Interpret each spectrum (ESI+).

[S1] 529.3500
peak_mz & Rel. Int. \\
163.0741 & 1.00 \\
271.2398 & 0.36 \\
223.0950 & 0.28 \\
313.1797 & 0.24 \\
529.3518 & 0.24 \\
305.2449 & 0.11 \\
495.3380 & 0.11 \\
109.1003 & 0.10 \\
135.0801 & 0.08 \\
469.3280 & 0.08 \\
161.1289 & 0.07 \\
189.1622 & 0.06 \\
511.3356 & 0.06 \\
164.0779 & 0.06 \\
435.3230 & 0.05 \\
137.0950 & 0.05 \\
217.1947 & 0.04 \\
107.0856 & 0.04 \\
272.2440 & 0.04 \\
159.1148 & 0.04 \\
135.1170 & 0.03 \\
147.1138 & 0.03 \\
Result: Tentative composition C32H49O6+. It comes off at 9.5 min.
Peak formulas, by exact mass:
- m/z 107.0856 C8H11+
- m/z 109.1003 C8H13+
- m/z 135.0801 C9H11O+
- m/z 137.0950 C9H13O+
- m/z 163.0741 C10H11O2+
- m/z 189.1622 C14H21+
- m/z 217.1947 C16H25+
- m/z 223.0950 C12H15O4+
- m/z 271.2398 C20H31+
- m/z 305.2449 C20H33O2+
- m/z 313.1797 C20H25O3+
- m/z 435.3230 C30H43O2+ (C2H6O4 lost)
- m/z 469.3280 C30H45O4+ (C2H4O2 lost)
- m/z 511.3356 C32H47O5+ (H2O lost)
- m/z 529.3518 C32H49O6+ (precursor)

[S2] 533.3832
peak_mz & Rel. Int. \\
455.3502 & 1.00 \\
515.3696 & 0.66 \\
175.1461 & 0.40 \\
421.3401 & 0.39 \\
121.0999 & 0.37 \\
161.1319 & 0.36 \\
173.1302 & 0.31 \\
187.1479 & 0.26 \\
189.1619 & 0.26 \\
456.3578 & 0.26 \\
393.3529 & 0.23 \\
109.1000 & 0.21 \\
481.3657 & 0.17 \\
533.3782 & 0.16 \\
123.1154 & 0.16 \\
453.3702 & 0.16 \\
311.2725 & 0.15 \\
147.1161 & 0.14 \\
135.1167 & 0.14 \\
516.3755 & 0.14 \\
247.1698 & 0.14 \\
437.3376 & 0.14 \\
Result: Tentative composition C32H53O6+. It comes off at 9.6 min.
Peak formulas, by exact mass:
- m/z 109.1000 C8H13+
- m/z 123.1154 C9H15+
- m/z 135.1167 C10H15+
- m/z 147.1161 C11H15+
- m/z 173.1302 C13H17+
- m/z 175.1461 C13H19+
- m/z 187.1479 C14H19+
- m/z 189.1619 C14H21+
- m/z 247.1698 C16H23O2+
- m/z 311.2725 C23H35+
- m/z 393.3529 C29H45+ (C3H8O6 lost)
- m/z 437.3376 C30H45O2+ (C2H8O4 lost)
- m/z 453.3702 C31H49O2+ (CH4O4 lost)
- m/z 455.3502 C30H47O3+ (C2H6O3 lost)
- m/z 515.3696 C32H51O5+ (H2O lost)
- m/z 533.3782 C32H53O6+ (precursor)

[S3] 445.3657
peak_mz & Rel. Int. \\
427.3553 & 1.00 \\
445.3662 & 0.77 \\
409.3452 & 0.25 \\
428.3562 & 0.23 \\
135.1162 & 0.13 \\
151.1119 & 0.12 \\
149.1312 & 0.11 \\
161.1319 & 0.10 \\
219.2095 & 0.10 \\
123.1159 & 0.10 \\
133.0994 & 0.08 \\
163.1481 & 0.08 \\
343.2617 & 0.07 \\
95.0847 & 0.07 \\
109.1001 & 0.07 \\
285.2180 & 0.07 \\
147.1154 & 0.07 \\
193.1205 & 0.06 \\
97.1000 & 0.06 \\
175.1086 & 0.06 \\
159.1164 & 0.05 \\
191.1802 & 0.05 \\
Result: Tentative composition C29H49O3+. It comes off at 9.6 min.
Structure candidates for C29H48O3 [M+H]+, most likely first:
- C=C1C(=CC=C2CCCC3(C)C2CCC3C(C)CCCC(O)(CC)CC)CC(O)CC1O (0.13)
- C=C1C(=CC=C2CCCC3(C)C2CCC3C(C)CCCC(C)(C)O)CC(O)C(C)(C)C1O (0.06)
- something else (0.81)
Peak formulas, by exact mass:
- m/z 95.0847 C7H11+
- m/z 97.1000 C7H13+
- m/z 109.1001 C8H13+
- m/z 123.1159 C9H15+
- m/z 135.1162 C10H15+
- m/z 147.1154 C11H15+
- m/z 151.1119 C10H15O+
- m/z 159.1164 C12H15+
- m/z 163.1481 C12H19+
- m/z 191.1802 C14H23+
- m/z 193.1205 C12H17O2+
- m/z 219.2095 C16H27+
- m/z 285.2180 C20H29O+ (C9H20O2 lost)
- m/z 343.2617 C23H35O2+ (C6H14O lost)
- m/z 409.3452 C29H45O+ (2 H2O lost)
- m/z 427.3553 C29H47O2+ (H2O lost)
- m/z 445.3662 C29H49O3+ (precursor)

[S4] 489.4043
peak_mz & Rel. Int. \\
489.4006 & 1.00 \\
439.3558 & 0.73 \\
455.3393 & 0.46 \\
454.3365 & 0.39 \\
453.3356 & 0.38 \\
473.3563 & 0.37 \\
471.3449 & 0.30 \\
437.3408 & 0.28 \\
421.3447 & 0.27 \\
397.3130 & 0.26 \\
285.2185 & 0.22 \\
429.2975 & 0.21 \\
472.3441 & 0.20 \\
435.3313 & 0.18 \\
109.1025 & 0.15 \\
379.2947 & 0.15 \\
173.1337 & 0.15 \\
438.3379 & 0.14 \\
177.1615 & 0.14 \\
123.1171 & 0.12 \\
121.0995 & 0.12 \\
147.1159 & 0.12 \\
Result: Composition C30H53N2O3+; not identified further. Another ion of the same compound would help confirm this. It comes off at 9.6 min.

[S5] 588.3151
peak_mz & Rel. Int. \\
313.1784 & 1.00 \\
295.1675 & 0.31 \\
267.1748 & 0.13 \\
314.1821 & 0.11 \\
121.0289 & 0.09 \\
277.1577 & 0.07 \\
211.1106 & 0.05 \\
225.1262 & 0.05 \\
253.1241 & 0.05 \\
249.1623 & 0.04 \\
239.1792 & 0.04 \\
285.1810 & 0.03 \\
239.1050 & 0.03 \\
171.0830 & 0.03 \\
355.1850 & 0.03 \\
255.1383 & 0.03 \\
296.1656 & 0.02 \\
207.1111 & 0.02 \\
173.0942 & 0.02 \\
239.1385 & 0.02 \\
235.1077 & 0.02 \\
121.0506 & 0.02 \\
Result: Tentative composition C32H46NO9+. It comes off at 9.6 min.
Peak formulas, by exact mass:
- m/z 121.0289 C7H5O2+
- m/z 211.1106 C15H15O+
- m/z 225.1262 C16H17O+
- m/z 253.1241 C17H17O2+
- m/z 267.1748 C19H23O+
- m/z 277.1577 C20H21O+
- m/z 295.1675 C20H23O2+
- m/z 313.1784 C20H25O3+

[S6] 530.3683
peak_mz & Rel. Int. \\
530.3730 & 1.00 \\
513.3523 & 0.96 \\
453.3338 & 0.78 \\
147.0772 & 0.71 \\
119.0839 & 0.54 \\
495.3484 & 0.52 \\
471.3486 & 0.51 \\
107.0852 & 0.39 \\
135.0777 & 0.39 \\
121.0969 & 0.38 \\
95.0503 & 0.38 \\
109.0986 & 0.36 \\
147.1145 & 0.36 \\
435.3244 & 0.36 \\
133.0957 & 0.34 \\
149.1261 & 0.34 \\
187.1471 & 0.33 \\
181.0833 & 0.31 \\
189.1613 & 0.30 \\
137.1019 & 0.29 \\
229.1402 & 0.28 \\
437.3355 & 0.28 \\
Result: Tentative composition C28H52NO8+. This spectrum alone may not be enough to confirm it. It comes off at 9.6 min.

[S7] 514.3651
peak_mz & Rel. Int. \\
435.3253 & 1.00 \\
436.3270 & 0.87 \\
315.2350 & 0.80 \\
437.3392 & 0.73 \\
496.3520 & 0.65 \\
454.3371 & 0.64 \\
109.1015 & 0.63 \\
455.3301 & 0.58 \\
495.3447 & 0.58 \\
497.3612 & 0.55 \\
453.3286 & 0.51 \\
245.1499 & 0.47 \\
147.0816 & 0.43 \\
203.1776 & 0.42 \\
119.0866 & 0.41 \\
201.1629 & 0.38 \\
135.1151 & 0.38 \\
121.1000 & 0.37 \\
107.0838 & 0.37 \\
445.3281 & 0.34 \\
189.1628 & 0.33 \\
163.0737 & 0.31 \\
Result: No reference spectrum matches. Formula candidates: C30H48N3O4+ (95% of fragment height). Mass differences fit H2O to 496.3520. Fragments with one fitting formula: 109.1015 C8H13+. It comes off at 9.7 min.

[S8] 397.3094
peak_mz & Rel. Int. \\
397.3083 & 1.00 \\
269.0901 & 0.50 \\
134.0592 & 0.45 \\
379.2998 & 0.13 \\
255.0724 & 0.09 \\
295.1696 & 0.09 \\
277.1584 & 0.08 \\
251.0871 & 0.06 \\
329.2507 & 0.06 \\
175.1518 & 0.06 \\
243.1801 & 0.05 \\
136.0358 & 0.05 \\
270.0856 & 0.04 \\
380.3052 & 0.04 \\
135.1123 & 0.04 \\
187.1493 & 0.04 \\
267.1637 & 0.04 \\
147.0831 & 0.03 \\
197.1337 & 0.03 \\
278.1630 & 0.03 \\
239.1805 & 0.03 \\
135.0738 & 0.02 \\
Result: Tentative composition C27H41O2+. This scan alone may not settle the call. It comes off at 9.7 min.

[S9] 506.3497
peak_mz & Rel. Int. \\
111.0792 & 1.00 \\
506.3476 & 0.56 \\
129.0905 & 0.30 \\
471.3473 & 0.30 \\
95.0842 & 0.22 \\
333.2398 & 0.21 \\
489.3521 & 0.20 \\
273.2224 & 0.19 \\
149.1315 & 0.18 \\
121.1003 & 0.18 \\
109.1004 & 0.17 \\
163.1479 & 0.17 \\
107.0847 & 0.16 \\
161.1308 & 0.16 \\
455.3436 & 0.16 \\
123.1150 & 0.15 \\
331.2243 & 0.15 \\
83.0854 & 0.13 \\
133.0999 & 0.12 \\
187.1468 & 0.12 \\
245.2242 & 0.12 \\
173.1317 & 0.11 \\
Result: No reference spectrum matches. Formula candidates: C29H48NO6+ (89% of fragment height). If C29H48NO6+: assigned ions: 333.2398 C21H33O3+, 331.2243 C21H31O3+, 273.2224 C19H29O+, 245.2242 C18H29+, 187.1468 C14H19+, 173.1317 C13H17+, 163.1479 C12H19+, 129.0905 C7H13O2+, 123.1150 C9H15+, 111.0792 C7H11O+, 109.1004 C8H13+, 107.0847 C8H11+, 95.0842 C7H11+, 83.0854 C6H11+. It comes off at 9.7 min.

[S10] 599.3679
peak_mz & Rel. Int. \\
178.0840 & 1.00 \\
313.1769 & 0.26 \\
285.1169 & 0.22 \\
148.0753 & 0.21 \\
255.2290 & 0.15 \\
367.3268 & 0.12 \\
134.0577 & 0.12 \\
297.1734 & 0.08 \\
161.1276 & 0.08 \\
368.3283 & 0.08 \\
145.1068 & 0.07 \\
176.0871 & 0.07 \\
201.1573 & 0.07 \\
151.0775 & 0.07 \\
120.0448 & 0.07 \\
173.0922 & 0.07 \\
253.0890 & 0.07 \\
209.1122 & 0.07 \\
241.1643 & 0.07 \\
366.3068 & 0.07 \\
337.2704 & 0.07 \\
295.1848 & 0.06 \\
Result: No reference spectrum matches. Formula: undetermined. It comes off at 9.7 min.

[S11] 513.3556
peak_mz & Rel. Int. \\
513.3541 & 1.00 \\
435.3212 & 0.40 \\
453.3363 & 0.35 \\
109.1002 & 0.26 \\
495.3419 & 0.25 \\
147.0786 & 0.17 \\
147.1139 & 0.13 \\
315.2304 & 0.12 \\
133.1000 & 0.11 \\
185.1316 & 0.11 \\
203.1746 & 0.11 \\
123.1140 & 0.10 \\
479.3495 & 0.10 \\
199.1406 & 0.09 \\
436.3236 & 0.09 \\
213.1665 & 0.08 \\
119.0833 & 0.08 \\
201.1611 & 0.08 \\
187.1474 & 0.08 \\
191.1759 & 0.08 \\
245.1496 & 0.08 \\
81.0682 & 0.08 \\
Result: Tentative composition C30H50NaO5+. Another ion of the same compound would help confirm this. It comes off at 9.7 min.
Peak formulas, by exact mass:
- m/z 245.1496 C14H22NaO2+
- m/z 495.3419 C30H48NaO4+ (H2O lost)
- m/z 513.3541 C30H50NaO5+ (precursor)

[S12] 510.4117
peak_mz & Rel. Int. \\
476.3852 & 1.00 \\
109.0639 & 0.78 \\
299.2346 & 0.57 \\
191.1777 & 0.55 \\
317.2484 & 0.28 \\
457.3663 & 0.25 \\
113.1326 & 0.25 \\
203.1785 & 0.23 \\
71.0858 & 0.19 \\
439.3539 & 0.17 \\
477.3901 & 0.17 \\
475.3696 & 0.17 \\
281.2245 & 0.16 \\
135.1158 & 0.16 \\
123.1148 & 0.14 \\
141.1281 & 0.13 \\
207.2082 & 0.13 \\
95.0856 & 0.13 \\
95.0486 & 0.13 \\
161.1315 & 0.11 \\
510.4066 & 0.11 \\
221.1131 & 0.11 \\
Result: C30H56NO5+; most likely C30H52O5 as [M+NH4]+. No structure assigned. It comes off at 9.7 min.
Peak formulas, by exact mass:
- m/z 71.0858 C5H11+
- m/z 95.0486 C6H7O+
- m/z 95.0856 C7H11+
- m/z 109.0639 C7H9O+
- m/z 113.1326 C8H17+
- m/z 123.1148 C9H15+
- m/z 135.1158 C10H15+
- m/z 141.1281 C9H17O+
- m/z 191.1777 C14H23+
- m/z 203.1785 C15H23+
- m/z 207.2082 C15H27+
- m/z 439.3539 C30H47O2+ (H9NO3 lost)
- m/z 457.3663 C30H49O3+ (2 H2O + NH3 lost)

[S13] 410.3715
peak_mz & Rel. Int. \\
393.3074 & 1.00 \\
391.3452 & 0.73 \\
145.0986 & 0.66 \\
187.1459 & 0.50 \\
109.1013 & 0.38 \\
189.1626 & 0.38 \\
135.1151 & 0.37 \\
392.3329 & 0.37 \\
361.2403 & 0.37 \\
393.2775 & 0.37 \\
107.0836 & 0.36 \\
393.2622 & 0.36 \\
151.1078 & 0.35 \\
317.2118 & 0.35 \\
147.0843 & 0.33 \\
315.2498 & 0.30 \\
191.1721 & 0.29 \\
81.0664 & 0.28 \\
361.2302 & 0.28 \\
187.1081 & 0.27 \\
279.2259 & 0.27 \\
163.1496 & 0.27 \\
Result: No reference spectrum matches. Formula: undetermined. Fragments with one fitting formula: 163.1496 C12H19+. It comes off at 9.8 min.

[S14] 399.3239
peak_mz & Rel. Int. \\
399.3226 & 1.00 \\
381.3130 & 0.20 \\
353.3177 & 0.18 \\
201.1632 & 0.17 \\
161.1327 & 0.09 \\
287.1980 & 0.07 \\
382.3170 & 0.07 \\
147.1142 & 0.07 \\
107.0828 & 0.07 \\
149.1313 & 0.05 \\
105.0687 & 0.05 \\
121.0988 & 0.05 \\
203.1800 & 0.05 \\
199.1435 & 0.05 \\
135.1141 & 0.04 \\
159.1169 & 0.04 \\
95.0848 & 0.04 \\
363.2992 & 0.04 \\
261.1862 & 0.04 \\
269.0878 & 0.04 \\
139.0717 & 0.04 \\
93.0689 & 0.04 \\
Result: Tentative composition C27H43O2+. It comes off at 9.8 min.
Peak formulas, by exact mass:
- m/z 93.0689 C7H9+
- m/z 95.0848 C7H11+
- m/z 105.0687 C8H9+
- m/z 159.1169 C12H15+
- m/z 201.1632 C15H21+ (C12H22O2 lost)
- m/z 203.1800 C15H23+ (C12H20O2 lost)
- m/z 261.1862 C17H25O2+ (C10H18 lost)
- m/z 287.1980 C19H27O2+ (C8H16 lost)
- m/z 353.3177 C26H41+ (CH2O2 lost)
- m/z 381.3130 C27H41O+ (H2O lost)
- m/z 399.3226 C27H43O2+ (precursor)

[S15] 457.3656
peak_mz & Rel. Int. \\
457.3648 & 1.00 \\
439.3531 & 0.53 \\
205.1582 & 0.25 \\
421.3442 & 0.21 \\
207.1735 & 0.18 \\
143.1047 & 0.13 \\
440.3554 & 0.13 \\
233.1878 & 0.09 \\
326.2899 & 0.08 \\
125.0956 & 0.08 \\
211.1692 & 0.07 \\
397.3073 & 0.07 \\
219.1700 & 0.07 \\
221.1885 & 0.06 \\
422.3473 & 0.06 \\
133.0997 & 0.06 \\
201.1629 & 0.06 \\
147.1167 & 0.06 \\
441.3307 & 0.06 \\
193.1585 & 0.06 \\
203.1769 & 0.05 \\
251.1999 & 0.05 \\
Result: C30H49O3+; most likely C30H48O3 as [M+H]+. No structure assigned. It comes off at 9.8 min.
Peak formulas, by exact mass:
- m/z 125.0956 C8H13O+
- m/z 143.1047 C8H15O2+
- m/z 147.1167 C11H15+
- m/z 193.1585 C13H21O+
- m/z 201.1629 C15H21+
- m/z 203.1769 C15H23+
- m/z 205.1582 C14H21O+
- m/z 207.1735 C14H23O+
- m/z 211.1692 C13H23O2+
- m/z 221.1885 C15H25O+
- m/z 233.1878 C16H25O+
- m/z 251.1999 C16H27O2+
- m/z 397.3073 C27H41O2+ (C3H8O lost)
- m/z 421.3442 C30H45O+ (2 H2O lost)
- m/z 439.3531 C30H47O2+ (H2O lost)
- m/z 441.3307 C29H45O3+ (CH4 lost)
- m/z 457.3648 C30H49O3+ (precursor)

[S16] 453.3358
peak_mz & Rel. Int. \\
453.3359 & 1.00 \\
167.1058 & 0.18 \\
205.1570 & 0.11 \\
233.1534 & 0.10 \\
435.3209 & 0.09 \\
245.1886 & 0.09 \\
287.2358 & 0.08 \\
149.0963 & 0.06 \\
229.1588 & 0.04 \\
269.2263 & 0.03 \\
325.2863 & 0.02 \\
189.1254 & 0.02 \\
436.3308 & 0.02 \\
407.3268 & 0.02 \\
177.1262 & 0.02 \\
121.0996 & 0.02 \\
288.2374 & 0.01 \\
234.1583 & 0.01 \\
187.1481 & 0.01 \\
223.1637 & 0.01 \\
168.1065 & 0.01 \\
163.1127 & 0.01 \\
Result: C30H45O3+; most likely C30H44O3 as [M+H]+. No structure assigned. It comes off at 9.8 min.
Peak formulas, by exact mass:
- m/z 149.0963 C10H13O+
- m/z 163.1127 C11H15O+
- m/z 167.1058 C10H15O2+
- m/z 177.1262 C12H17O+
- m/z 187.1481 C14H19+
- m/z 189.1254 C13H17O+
- m/z 205.1570 C14H21O+
- m/z 229.1588 C16H21O+
- m/z 233.1534 C15H21O2+
- m/z 245.1886 C17H25O+
- m/z 269.2263 C20H29+ (C10H16O3 lost)
- m/z 287.2358 C20H31O+ (C10H14O2 lost)
- m/z 325.2863 C24H37+ (C6H8O3 lost)
- m/z 407.3268 C29H43O+ (CH2O2 lost)
- m/z 435.3209 C30H43O2+ (H2O lost)
- m/z 453.3359 C30H45O3+ (precursor)

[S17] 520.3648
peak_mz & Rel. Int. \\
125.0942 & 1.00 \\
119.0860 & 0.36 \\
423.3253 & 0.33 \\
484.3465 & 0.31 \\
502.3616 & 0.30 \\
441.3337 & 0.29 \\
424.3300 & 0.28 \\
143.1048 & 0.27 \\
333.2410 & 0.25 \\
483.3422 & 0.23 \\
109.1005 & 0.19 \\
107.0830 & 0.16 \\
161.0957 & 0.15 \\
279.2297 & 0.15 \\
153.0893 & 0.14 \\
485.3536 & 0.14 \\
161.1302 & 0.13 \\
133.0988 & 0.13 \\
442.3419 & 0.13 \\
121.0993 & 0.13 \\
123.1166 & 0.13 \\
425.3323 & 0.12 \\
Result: Tentative composition C30H50NO6+. Another ion of the same compound would help confirm this. It comes off at 9.8 min.
Peak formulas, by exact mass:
- m/z 109.1005 C8H13+
- m/z 119.0860 C9H11+
- m/z 123.1166 C9H15+
- m/z 125.0942 C8H13O+
- m/z 143.1048 C8H15O2+
- m/z 153.0893 C9H13O2+
- m/z 161.0957 C11H13O+
- m/z 279.2297 C18H31O2+
- m/z 333.2410 C21H33O3+ (C9H17NO3 lost)
- m/z 423.3253 C29H43O2+ (CH7NO4 lost)
- m/z 441.3337 C29H45O3+ (CH5NO3 lost)
- m/z 484.3465 C30H46NO4+ (2 H2O lost)

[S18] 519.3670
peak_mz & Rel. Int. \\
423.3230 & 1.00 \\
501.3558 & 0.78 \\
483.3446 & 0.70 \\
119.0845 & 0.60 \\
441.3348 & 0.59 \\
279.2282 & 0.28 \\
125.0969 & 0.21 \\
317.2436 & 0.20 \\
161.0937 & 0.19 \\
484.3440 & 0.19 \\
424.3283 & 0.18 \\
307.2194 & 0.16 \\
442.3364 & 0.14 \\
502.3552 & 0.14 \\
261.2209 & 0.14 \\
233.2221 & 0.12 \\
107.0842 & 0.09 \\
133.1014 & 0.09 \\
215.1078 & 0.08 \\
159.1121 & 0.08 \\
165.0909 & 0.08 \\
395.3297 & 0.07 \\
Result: Tentative composition C31H51O6+. It comes off at 9.8 min.
Peak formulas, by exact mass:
- m/z 107.0842 C8H11+
- m/z 119.0845 C9H11+
- m/z 125.0969 C8H13O+
- m/z 165.0909 C10H13O2+
- m/z 215.1078 C14H15O2+
- m/z 261.2209 C18H29O+
- m/z 279.2282 C18H31O2+
- m/z 317.2436 C21H33O2+
- m/z 395.3297 C28H43O+ (C3H8O5 lost)
- m/z 423.3230 C29H43O2+ (C2H8O4 lost)
- m/z 441.3348 C29H45O3+ (C2H6O3 lost)
- m/z 483.3446 C31H47O4+ (2 H2O lost)
- m/z 501.3558 C31H49O5+ (H2O lost)

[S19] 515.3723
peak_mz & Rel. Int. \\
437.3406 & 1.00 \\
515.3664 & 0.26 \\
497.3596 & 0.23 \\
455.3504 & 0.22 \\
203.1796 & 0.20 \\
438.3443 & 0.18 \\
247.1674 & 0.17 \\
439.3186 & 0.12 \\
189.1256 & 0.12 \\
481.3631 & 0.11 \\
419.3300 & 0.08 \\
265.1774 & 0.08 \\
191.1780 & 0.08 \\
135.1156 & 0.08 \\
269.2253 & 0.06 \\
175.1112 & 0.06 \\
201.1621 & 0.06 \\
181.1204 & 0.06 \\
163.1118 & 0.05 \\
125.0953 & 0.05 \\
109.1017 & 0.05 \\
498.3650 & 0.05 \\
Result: C32H51O5+; most likely C32H50O5 as [M+H]+. No structure assigned. It comes off at 9.9 min.
Peak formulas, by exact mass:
- m/z 109.1017 C8H13+
- m/z 125.0953 C8H13O+
- m/z 135.1156 C10H15+
- m/z 163.1118 C11H15O+
- m/z 175.1112 C12H15O+
- m/z 181.1204 C11H17O2+
- m/z 189.1256 C13H17O+
- m/z 191.1780 C14H23+
- m/z 201.1621 C15H21+
- m/z 203.1796 C15H23+
- m/z 247.1674 C16H23O2+
- m/z 265.1774 C16H25O3+
- m/z 269.2253 C20H29+
- m/z 419.3300 C30H43O+ (C2H8O4 lost)
- m/z 437.3406 C30H45O2+ (C2H6O3 lost)
- m/z 439.3186 C29H43O3+ (C3H8O2 lost)
- m/z 455.3504 C30H47O3+ (C2H4O2 lost)
- m/z 497.3596 C32H49O4+ (H2O lost)
- m/z 515.3664 C32H51O5+ (precursor)

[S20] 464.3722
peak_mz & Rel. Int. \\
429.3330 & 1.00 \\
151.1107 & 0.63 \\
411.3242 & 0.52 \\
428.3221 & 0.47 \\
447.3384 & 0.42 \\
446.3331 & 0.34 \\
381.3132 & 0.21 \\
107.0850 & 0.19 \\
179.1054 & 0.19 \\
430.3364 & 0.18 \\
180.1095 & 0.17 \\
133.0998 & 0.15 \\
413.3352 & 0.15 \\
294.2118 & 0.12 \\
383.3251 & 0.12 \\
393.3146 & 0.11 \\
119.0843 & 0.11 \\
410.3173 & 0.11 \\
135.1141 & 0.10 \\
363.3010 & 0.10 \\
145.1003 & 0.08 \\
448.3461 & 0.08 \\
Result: Tentative composition C28H50NO4+. It comes off at 9.9 min.
Peak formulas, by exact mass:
- m/z 107.0850 C8H11+
- m/z 119.0843 C9H11+
- m/z 145.1003 C11H13+
- m/z 151.1107 C10H15O+
- m/z 179.1054 C11H15O2+
- m/z 363.3010 C27H39+ (CH11NO4 lost)
- m/z 381.3132 C27H41O+ (CH9NO3 lost)
- m/z 393.3146 C28H41O+ (H9NO3 lost)
- m/z 411.3242 C28H43O2+ (2 H2O + NH3 lost)
- m/z 429.3330 C28H45O3+ (H2O + NH3 lost)
- m/z 448.3461 C27H46NO4+ (CH4 lost)

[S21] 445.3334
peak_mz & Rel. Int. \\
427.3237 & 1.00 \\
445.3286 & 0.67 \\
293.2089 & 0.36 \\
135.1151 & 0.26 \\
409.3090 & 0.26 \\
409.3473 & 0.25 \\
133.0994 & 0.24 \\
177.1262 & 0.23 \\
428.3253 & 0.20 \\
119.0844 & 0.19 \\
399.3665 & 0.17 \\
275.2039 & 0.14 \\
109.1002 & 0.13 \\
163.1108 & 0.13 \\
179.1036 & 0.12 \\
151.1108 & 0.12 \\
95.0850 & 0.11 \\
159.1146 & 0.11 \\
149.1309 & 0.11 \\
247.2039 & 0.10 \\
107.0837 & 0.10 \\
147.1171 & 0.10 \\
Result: Tentative composition C28H45O4+. It comes off at 9.9 min.
Peak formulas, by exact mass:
- m/z 95.0850 C7H11+
- m/z 107.0837 C8H11+
- m/z 109.1002 C8H13+
- m/z 119.0844 C9H11+
- m/z 135.1151 C10H15+
- m/z 147.1171 C11H15+
- m/z 151.1108 C10H15O+
- m/z 159.1146 C12H15+
- m/z 163.1108 C11H15O+
- m/z 177.1262 C12H17O+
- m/z 247.2039 C17H27O+ (C11H18O3 lost)
- m/z 293.2089 C18H29O3+ (C10H16O lost)
- m/z 409.3090 C28H41O2+ (2 H2O lost)
- m/z 427.3237 C28H43O3+ (H2O lost)
- m/z 445.3286 C28H45O4+ (precursor)

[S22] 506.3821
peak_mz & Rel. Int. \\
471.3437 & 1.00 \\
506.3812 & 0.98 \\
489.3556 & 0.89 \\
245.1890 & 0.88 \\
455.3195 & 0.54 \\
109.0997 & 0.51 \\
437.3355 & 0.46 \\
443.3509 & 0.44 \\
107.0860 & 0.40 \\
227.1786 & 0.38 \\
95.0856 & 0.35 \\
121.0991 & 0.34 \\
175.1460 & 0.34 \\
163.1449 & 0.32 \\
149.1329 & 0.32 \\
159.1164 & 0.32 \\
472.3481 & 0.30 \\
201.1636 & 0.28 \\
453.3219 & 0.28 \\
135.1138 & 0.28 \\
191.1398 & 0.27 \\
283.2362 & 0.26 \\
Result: Tentative composition C30H52NO5+. It comes off at 9.9 min.
Peak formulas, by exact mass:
- m/z 95.0856 C7H11+
- m/z 107.0860 C8H11+
- m/z 109.0997 C8H13+
- m/z 159.1164 C12H15+
- m/z 175.1460 C13H19+
- m/z 201.1636 C15H21+
- m/z 227.1786 C17H23+
- m/z 245.1890 C17H25O+
- m/z 443.3509 C29H47O3+ (CH5NO2 lost)
- m/z 471.3437 C30H47O4+ (H2O + NH3 lost)
- m/z 489.3556 C30H49O5+ (NH3 lost)
- m/z 506.3812 C30H52NO5+ (precursor)

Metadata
Source: Euphorbia milii
MS platform: Maxis II q-TOF
Preparation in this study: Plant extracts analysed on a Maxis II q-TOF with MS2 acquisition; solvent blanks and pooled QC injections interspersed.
Data set: Various plant parts
